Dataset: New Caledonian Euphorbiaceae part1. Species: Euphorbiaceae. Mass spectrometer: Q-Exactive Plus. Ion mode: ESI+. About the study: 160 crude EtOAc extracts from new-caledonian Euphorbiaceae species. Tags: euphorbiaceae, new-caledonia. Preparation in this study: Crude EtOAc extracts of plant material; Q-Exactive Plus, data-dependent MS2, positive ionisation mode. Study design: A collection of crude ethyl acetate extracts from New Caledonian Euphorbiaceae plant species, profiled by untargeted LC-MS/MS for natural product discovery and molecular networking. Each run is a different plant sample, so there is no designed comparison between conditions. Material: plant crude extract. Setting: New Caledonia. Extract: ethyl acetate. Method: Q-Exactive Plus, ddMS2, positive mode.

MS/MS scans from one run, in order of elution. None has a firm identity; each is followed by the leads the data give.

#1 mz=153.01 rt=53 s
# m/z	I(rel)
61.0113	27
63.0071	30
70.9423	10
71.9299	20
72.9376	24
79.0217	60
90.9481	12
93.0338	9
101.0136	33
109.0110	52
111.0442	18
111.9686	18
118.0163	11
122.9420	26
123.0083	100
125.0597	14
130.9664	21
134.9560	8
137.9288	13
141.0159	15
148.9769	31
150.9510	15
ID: Small ions: 93.0338 C6H5O+. No formula scored well. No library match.

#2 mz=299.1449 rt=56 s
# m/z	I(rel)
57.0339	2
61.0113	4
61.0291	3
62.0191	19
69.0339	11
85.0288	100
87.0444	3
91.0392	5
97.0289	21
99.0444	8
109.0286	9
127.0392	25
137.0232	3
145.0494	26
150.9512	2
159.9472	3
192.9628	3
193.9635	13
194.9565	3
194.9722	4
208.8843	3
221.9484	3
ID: Small ions: 99.0444 C5H7O2+, 97.0289 C5H5O2+, 85.0288 C4H5O2+, 69.0339 C4H5O+. No formula scored well. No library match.

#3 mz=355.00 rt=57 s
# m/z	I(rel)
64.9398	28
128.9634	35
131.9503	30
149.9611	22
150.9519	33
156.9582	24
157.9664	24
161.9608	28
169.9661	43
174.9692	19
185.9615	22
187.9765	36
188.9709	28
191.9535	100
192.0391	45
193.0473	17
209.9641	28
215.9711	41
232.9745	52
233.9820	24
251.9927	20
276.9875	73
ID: Likely inorganic or metal-containing ion. Confidence 0.80.

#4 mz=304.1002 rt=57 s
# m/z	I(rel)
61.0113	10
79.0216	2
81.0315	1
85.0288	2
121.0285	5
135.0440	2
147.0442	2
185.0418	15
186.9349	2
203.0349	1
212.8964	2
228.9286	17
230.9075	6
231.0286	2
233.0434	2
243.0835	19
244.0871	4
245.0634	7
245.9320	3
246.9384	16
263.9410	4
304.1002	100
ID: Small ions: 85.0288 C4H5O2+. No formula scored well. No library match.

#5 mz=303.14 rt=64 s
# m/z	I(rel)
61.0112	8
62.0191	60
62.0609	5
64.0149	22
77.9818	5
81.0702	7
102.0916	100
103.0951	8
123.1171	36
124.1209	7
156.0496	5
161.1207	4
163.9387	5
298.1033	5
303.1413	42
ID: Small ions: 123.1171 C9H15+, 102.0916 C5H12NO+, 81.0702 C6H9+. No formula scored well. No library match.

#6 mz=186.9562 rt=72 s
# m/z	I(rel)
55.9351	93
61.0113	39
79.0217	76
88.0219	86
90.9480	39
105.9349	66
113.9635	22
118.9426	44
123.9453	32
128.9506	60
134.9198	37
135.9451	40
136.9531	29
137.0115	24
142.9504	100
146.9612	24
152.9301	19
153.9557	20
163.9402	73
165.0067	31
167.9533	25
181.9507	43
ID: Likely inorganic or metal-containing ion. Confidence 0.80.

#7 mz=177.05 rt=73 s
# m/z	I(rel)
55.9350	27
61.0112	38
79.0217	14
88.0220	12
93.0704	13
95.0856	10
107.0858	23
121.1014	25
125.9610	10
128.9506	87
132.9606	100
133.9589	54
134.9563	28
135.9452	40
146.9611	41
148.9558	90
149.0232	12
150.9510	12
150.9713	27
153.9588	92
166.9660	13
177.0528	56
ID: No formula scored well. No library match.

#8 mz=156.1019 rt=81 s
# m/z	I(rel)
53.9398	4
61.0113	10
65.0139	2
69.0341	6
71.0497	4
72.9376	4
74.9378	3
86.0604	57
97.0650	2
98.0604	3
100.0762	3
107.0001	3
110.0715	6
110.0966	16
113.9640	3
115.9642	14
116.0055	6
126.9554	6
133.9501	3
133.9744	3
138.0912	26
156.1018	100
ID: Small ions: 110.0966 C7H12N+, 110.0715 C5H8N3+, 86.0604 C4H8NO+, 71.0497 C4H7O+, 69.0341 C4H5O+. No formula scored well. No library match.

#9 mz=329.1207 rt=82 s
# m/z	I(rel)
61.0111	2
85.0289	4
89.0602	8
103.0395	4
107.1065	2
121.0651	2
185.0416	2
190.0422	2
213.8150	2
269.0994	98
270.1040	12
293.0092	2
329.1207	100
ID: Small ions: 89.0602 C4H9O2+. No formula scored well. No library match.

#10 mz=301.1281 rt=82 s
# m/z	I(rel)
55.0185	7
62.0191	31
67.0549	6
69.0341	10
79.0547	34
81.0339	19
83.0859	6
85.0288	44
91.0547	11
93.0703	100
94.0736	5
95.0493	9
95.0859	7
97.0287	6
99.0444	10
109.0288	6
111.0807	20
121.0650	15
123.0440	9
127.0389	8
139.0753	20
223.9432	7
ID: Small ions: 121.0650 C8H9O+, 111.0807 C7H11O+, 109.0288 C6H5O2+, 99.0444 C5H7O2+, 97.0287 C5H5O2+, 95.0859 C7H11+, 95.0493 C6H7O+, 93.0703 C7H9+, 91.0547 C7H7+, 85.0288 C4H5O2+, 83.0859 C6H11+, 81.0339 C5H5O+, 79.0547 C6H7+, 69.0341 C4H5O+, 67.0549 C5H7+, 55.0185 C3H3O+. No formula scored well. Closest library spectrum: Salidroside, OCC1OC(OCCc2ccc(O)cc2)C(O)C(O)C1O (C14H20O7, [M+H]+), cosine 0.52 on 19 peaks; too weak to name it.

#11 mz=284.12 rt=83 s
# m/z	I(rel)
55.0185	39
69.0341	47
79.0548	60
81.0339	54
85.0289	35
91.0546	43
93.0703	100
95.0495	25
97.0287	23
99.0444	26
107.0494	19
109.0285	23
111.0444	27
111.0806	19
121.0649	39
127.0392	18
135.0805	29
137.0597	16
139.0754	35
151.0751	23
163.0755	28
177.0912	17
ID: Small ions: 127.0392 C6H7O3+, 97.0287 C5H5O2+, 93.0703 C7H9+, 91.0546 C7H7+, 81.0339 C5H5O+, 79.0548 C6H7+, 69.0341 C4H5O+, 55.0185 C3H3O+. Commonly read as 91.0546 (benzyl or tropylium), though other structures fit. No formula scored well. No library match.

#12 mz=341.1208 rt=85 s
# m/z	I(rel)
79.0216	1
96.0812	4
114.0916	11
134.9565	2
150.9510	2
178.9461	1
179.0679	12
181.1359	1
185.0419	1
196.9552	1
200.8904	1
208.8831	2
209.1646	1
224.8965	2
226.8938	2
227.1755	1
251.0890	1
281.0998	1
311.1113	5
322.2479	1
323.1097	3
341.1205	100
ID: Small ions: 114.0916 C6H12NO+, 96.0812 C6H10N+. No formula scored well. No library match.

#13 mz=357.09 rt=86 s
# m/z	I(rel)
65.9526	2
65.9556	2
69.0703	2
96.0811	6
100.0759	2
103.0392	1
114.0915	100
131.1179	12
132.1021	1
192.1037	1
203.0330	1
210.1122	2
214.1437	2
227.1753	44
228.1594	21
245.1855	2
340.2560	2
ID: Small ions: 114.0915 C6H12NO+, 96.0811 C6H10N+. No formula scored well. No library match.

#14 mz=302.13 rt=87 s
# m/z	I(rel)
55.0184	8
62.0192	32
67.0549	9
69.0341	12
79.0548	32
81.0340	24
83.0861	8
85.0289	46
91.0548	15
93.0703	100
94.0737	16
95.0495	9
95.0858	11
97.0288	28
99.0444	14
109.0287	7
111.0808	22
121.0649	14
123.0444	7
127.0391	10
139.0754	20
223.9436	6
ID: Small ions: 121.0649 C8H9O+, 111.0808 C7H11O+, 99.0444 C5H7O2+, 97.0288 C5H5O2+, 95.0858 C7H11+, 95.0495 C6H7O+, 93.0703 C7H9+, 91.0548 C7H7+, 85.0289 C4H5O2+, 83.0861 C6H11+, 81.0340 C5H5O+, 79.0548 C6H7+, 69.0341 C4H5O+, 67.0549 C5H7+, 55.0184 C3H3O+. Commonly read as 91.0548 (benzyl or tropylium), though other structures fit. No formula scored well. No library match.

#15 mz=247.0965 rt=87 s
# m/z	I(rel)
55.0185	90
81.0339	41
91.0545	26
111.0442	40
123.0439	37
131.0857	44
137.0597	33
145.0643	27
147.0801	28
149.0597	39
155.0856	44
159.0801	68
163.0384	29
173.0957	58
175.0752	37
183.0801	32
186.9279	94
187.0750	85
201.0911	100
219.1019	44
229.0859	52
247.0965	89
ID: Small ions: 155.0856 C12H11+, 131.0857 C10H11+, 111.0442 C6H7O2+, 91.0545 C7H7+, 81.0339 C5H5O+, 55.0185 C3H3O+. Commonly read as 91.0545 (benzyl or tropylium), though other structures fit. No formula scored well. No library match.

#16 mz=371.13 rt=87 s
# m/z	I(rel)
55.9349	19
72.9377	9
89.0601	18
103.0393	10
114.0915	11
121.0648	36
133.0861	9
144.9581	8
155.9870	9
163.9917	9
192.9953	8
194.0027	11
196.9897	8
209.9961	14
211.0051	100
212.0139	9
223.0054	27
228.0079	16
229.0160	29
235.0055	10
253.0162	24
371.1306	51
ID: Reads as iron adduct ion (FeC18H25N3O2+). Confidence 0.77.

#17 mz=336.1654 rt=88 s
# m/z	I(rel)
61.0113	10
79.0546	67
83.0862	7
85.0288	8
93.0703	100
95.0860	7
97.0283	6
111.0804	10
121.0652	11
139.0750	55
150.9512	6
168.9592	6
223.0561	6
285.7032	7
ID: Small ions: 121.0652 C8H9O+, 95.0860 C7H11+, 93.0703 C7H9+, 85.0288 C4H5O2+, 83.0862 C6H11+, 79.0546 C6H7+. No formula scored well. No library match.

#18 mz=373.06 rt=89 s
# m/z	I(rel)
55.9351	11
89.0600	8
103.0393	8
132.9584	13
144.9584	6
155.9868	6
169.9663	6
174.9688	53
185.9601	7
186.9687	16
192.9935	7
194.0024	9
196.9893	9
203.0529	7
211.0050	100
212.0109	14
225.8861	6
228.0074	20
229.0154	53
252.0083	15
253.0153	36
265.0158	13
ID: Reads as iron adduct ion (FeC17H19NO5+). Confidence 0.53.

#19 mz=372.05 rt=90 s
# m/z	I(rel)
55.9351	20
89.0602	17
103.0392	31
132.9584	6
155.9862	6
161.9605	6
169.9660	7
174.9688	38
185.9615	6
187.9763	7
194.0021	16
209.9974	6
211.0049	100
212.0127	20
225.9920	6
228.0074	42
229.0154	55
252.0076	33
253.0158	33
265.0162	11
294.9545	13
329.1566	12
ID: Reads as iron adduct ion (FeC14H20O8+). Confidence 0.76.

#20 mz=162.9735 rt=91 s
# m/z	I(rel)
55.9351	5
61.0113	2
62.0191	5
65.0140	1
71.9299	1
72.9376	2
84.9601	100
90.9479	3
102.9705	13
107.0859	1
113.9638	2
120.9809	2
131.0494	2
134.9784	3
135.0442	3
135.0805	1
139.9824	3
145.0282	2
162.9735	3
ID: Likely inorganic or metal-containing ion. Confidence 0.80.

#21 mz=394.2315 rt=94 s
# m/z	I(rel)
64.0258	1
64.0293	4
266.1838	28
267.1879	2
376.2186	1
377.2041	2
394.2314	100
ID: No formula scored well. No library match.

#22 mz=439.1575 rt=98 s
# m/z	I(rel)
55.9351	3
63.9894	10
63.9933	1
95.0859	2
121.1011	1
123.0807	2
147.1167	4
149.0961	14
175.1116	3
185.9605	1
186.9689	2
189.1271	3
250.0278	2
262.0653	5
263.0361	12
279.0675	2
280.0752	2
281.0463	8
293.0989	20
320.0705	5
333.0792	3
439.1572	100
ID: Small ions: 123.0807 C8H11O+, 95.0859 C7H11+. No formula scored well. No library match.
